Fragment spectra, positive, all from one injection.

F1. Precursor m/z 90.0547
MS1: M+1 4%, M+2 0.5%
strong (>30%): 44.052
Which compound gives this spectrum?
Ion formula C3H8NO2+; adduct and structure open. May be an in-source fragment. tR 338 s.

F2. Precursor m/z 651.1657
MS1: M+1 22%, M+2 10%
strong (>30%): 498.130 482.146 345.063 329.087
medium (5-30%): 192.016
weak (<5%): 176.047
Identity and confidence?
Candidate ion formulas, none certain: C28H31N2O16+, score 0.19. tR 336 s.

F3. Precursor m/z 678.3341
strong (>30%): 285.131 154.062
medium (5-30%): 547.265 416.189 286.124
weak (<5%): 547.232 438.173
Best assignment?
Candidate ion formulas, none certain: C35H49N3NaO9+, score 0.08. tR 337 s.

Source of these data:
Organism or sample type: Homo sapiens
Instrument: ABI Sciex 6600 TripleTOF
Genotype: wild type
Strain: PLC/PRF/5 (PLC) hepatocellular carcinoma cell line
Material: Cultured cells
Sample: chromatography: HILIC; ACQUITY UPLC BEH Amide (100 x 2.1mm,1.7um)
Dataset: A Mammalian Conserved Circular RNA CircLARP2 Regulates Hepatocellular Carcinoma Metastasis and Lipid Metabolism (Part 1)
